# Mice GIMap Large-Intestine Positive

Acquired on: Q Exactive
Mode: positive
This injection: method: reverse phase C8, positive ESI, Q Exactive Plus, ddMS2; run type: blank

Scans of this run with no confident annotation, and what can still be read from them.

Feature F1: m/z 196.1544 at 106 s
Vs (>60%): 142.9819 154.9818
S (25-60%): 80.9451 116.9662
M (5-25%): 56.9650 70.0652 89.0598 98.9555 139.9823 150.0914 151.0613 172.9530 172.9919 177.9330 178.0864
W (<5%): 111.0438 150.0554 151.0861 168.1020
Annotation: Ion formula probably C8H22NO4+. The call may need more than this one scan. Some main peaks are unassigned, so the spectrum may be mixed.

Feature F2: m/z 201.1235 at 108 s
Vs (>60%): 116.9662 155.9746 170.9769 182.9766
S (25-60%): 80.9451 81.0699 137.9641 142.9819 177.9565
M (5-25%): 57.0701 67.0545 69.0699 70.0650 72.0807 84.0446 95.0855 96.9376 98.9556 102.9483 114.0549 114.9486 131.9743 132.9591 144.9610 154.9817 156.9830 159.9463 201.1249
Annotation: Ion formula probably C9H17N2O3+. This ion alone may not settle the call. Some main peaks are unassigned, so the spectrum may be mixed.

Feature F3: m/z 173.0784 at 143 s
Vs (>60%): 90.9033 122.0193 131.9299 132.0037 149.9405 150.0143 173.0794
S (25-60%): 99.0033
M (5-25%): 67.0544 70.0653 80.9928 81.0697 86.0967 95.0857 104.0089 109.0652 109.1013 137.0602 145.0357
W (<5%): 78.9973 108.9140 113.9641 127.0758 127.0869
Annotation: Ion formula probably C6H14NaO4+. The call may need more than this one scan. Some main peaks are unassigned, so the spectrum may be mixed.

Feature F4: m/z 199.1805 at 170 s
Vs (>60%): 74.0965 [C4H12N+]
S (25-60%): 100.0757 [C5H10NO+ loss of C6H13N] 199.1809 [precursor]
M (5-25%): 55.0546 [C4H7+] 57.0702 [C4H9+] 58.0655 [C3H8N+] 69.0700 [C5H9+] 70.0652 [C4H8N+] 72.0446 [C3H6NO+] 72.0808 [C4H10N+] 79.0544 [C6H7+] 81.0700 [C6H9+] 83.0855 [C6H11+] 84.0444 [C4H6NO+] 91.0543 [C7H7+] 92.0576 93.0700 [C7H9+] 107.0854 [C8H11+ loss of C3H12N2O] 125.0710 153.1022 154.0863 158.1542 [C9H20NO+ loss of C2H3N] 181.0986
W (<5%): 55.0182 [C3H3O+] 67.0543 [C5H7+] 116.9616 125.0027 135.1172 [C10H15+ loss of CH8N2O]
Annotation: Likely formula C11H22N2O ([M+H]+, ion C11H23N2O+). Estimated probability 0.76.

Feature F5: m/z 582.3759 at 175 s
Vs (>60%): 88.0393 [C3H6NO2+] 397.3677 [C25H49O3+]
S (25-60%): 57.0702 [C4H9+] 98.9843 [H4O4P+] 106.0499 [C3H8NO3+] 155.0099 [C3H8O5P+]
M (5-25%): 55.0548 [C4H7+] 60.0447 [C2H6NO+] 67.0544 [C5H7+] 69.0700 [C5H9+] 71.0856 [C5H11+] 81.0698 [C6H9+] 85.1011 [C6H13+] 95.0856 [C7H11+] 109.1015 [C8H13+] 397.3174 410.3628 [C25H48NO3+] 477.3345 [C25H50O6P+]
W (<5%): 70.0653 83.0855 [C6H11+] 86.0963 97.1007 123.1170 [C9H15+] 173.0215 323.3285 368.0366 439.1972
Annotation: A weak lead: LPS 22:0, C28H56NO9P, [M+H]+. Estimated probability 0.57.

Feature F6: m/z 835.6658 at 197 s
Vs (>60%): 86.0965 [C5H12N+]
S (25-60%): 146.9820 [C2H5NaO4P+] 184.0733 652.6052 776.5905
M (5-25%): 71.0731 95.0857 [C7H11+] 835.6647 [precursor]
W (<5%): 67.0544 [C5H7+] 69.0702 93.0700 125.0000 264.2687
Annotation: Likely formula C47H93N2O6P ([M+Na]+, ion C47H93N2NaO6P+). Class: Sphingolipids. Estimated probability 0.90.

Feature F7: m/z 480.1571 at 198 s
Vs (>60%): 126.0220 [C2H8NO3S+] 225.0434 462.2682
S (25-60%): 209.1327 223.0637 299.0612 [C16H13NO3S+•] 337.2524 339.2881
M (5-25%): 55.0545 [C4H7+] 81.0700 [C6H9+] 95.0858 [C7H11+] 107.0856 [C8H11+] 119.0856 [C9H11+] 143.0859 149.0449 157.1013 [C12H13+] 183.1176 199.1484 208.0642 211.1483 [C16H19+] 213.1640 [C16H21+] 227.1443 [C13H20FO2+] 281.0510 283.0299 297.0830 319.2415 355.0692 371.1042 [C17H18F3N2O2S+]
Annotation: Ion formula probably C23H25F3N3O3S+. This ion alone may not settle the call. Estimated probability 0.79.

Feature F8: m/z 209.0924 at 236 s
Vs (>60%): 70.0653 [C4H8N+] 181.0971 [C9H13N2O2+ loss of CO]
S (25-60%): 84.0444 [C4H6NO+] 95.0854 [C7H11+] 153.1272 163.0987 209.0929 [precursor]
M (5-25%): 55.0546 [C4H7+] 56.0498 [C3H6N+] 57.0703 [C4H9+] 59.0493 [C3H7O+] 69.0700 [C5H9+] 83.0855 [C6H11+] 97.0648 [C6H9O+] 97.0760 [C5H9N2+] 107.0855 [C8H11+] 109.1012 [C8H13+ loss of C2N2O3] 110.0715 111.0553 [C5H7N2O+ loss of C5H6O2] 111.0920 [C6H11N2+ loss of C4H2O3] 117.9597 122.0713 125.0963 [C8H13O+ loss of C2N2O2] 135.1172 138.1026 139.0869 [C7H11N2O+ loss of C3H2O2] 150.1028 164.0815
Annotation: Ion formula probably C10H13N2O3+. Estimated probability 0.77.

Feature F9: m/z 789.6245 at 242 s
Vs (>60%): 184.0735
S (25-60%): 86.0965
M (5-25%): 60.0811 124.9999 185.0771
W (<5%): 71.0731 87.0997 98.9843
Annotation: By mass alone: 86.0965 C5H12N+, 60.0811 C3H10N+. No confident formula. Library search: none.

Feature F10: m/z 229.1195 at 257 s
Vs (>60%): 229.1198 [precursor]
S (25-60%): 70.0650 [C4H8N+] 110.0712 [C5H8N3+] 147.0668 [C7H7N4+ loss of C4H6N2] 188.0931 [C9H10N5+ loss of C2H3N]
M (5-25%): 72.0810 81.0700 [C6H9+] 86.0967 106.0401 [C5H4N3+] 108.0555 [C5H6N3+] 112.9858 116.0704 120.0558 [C6H6N3+] 146.0720 [C8H8N3+ loss of C3H5N3] 161.0821 [C8H9N4+ loss of C3H4N2] 187.0989 189.1013 [C9H11N5+•] 211.1250 212.0921
Annotation: Ion formula probably C11H13N6+. Estimated probability 0.51.

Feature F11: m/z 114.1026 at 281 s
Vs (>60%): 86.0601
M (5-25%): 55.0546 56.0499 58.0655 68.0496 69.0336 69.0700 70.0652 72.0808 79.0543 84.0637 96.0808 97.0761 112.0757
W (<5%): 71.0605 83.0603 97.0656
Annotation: Likely formula C5H11N3 ([M+H]+, ion C5H12N3+).

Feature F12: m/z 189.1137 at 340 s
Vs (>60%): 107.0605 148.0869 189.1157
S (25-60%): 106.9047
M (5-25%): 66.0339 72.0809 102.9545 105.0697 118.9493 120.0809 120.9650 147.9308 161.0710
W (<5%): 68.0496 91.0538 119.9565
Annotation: By mass alone: 148.0869 C8H10N3+, 120.0809 C8H10N+, 107.0605 C6H7N2+, 72.0809 C4H10N+, 68.0496 C4H6N+, 66.0339 C4H4N+. No confident formula. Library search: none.

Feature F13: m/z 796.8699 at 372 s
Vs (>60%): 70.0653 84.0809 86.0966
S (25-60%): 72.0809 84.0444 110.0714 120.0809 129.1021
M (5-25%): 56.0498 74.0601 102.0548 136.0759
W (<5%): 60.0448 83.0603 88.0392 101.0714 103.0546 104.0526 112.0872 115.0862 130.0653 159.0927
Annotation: By mass alone: 136.0759 C8H10NO+, 129.1021 C6H13N2O+, 120.0809 C8H10N+, 110.0714 C5H8N3+, 102.0548 C4H8NO2+, 86.0966 C5H12N+, 84.0809 C5H10N+, 84.0444 C4H6NO+, 74.0601 C3H8NO+, 72.0809 C4H10N+, 70.0653 C4H8N+, 56.0498 C3H6N+. Possible markers: 136.0759 (tyrosine immonium), 120.0809 (phenylalanine immonium), 110.0714 (histidine immonium). No confident formula. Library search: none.

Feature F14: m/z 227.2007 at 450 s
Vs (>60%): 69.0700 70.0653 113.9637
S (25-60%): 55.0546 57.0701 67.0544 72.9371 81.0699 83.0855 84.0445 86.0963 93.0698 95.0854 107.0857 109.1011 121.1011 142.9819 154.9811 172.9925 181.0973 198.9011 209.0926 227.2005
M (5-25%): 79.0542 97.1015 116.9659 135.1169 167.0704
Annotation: By mass alone: 109.1011 C8H13+, 97.1015 C7H13+, 95.0854 C7H11+, 83.0855 C6H11+, 81.0699 C6H9+, 69.0700 C5H9+, 67.0544 C5H7+, 57.0701 C4H9+, 55.0546 C4H7+. No confident formula. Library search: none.
